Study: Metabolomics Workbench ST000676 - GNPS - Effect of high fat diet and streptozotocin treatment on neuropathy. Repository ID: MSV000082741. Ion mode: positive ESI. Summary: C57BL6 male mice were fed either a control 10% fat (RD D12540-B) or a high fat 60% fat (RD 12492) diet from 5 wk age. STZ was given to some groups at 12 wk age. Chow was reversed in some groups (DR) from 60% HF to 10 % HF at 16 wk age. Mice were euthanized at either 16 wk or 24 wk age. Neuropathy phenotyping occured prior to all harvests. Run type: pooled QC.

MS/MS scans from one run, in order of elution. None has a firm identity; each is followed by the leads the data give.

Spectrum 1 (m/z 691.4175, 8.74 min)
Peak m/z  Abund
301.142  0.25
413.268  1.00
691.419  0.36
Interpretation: Tentative composition C40H60NaO8+. This scan alone may not settle the call.

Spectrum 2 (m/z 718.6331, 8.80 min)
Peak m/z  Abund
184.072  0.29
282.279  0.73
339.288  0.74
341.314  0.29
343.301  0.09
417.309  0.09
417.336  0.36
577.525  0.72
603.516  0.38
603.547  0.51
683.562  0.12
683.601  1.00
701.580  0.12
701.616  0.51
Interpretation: Tentative composition C45H84NO5+.

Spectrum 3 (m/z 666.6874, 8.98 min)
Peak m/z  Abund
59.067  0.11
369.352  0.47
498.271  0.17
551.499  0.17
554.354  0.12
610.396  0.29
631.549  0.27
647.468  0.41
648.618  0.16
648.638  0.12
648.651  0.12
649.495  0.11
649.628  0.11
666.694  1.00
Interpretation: Likely inorganic or metal-containing ion. This scan alone may not settle the call.

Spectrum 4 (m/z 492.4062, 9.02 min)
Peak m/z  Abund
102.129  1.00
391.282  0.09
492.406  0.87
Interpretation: Tentative composition C30H54NO4+. This scan alone may not settle the call.

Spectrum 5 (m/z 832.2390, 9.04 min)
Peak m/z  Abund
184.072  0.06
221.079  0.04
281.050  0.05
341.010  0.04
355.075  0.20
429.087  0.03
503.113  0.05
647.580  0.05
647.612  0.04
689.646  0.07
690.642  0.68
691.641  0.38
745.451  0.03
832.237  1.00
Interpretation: Likely siloxane background ion. This scan alone may not settle the call.

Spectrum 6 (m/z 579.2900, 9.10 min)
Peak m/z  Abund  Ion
301.140  1.00  C16H22NaO4+
579.296  0.15  C32H44NaO8+ precursor
Interpretation: The ion is C32H44NaO8+. This scan alone may not settle the call.

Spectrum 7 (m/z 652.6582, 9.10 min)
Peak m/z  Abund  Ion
266.280  0.04
284.295  0.10  C18H38NO+
302.307  0.03
368.389  0.07  C24H50NO+
616.627  0.07
617.577  0.05
634.646  0.58  C42H84NO2+ (H2O lost)
635.596  0.12
652.660  1.00  C42H86NO3+ precursor
Interpretation: [M+H]+ of Cer 42:0;O2, C42H85NO3. This scan alone may not settle the call.

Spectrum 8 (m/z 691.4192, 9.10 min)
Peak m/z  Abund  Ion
301.141  0.30
347.179  0.04  C27H23+
413.264  1.00  C24H38NaO4+
691.425  0.28  C40H60NaO8+ precursor
Interpretation: Tentative composition C40H60NaO8+. This scan alone may not settle the call.

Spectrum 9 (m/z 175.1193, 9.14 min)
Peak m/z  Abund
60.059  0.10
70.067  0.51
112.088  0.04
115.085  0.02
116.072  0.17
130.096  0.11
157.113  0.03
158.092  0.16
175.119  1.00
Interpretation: The ion is C6H15N4O2+. This scan alone may not settle the call.

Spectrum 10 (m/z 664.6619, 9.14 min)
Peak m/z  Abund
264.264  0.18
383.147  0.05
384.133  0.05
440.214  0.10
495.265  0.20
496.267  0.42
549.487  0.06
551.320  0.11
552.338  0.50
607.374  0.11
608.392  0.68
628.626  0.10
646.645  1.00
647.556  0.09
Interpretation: Ion C43H86NO3+, likely [M+H]+ of C43H85NO3; structure open.

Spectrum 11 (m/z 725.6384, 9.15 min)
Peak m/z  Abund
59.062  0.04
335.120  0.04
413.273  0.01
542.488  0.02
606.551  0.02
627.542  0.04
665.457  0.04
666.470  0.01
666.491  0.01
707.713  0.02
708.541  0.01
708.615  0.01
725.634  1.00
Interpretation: The ion is C43H85N2O6+. This ion alone may not settle the call.

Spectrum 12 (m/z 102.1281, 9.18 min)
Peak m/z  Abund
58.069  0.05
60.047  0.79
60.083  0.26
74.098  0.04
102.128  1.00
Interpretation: Tentative composition C6H16N+.

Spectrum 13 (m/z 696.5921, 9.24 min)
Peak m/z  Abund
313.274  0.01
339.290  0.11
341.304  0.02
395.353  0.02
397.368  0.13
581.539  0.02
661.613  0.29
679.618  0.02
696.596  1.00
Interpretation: Tentative composition C45H78NO4+. This scan alone may not settle the call.

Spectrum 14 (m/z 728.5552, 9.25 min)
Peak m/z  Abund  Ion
339.288  0.44  C21H39O3+
390.280  0.24  C27H36NO+
462.303  0.07
464.297  0.02
587.513  0.02  C35H72O4P+
587.549  0.17  C36H76O3P+
687.449  0.03
693.433  0.03
693.528  0.03
693.615  0.06
710.573  0.09
726.322  0.02
728.560  1.00  C41H79NO7P+ precursor
Interpretation: Likely the lipid PE O-36:3 (C41H78NO7P, [M+H]+).

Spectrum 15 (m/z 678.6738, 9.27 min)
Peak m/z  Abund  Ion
361.354  0.05
362.359  0.05
641.628  0.05
642.640  0.09
643.639  1.00  C44H83O2+ (H2O + NH3 lost)
660.666  0.13  C44H86NO2+ (H2O lost)
678.674  0.18  C44H88NO3+ precursor
Interpretation: A weak lead: Cer 44:1;O2, C44H87NO3, [M+H]+.
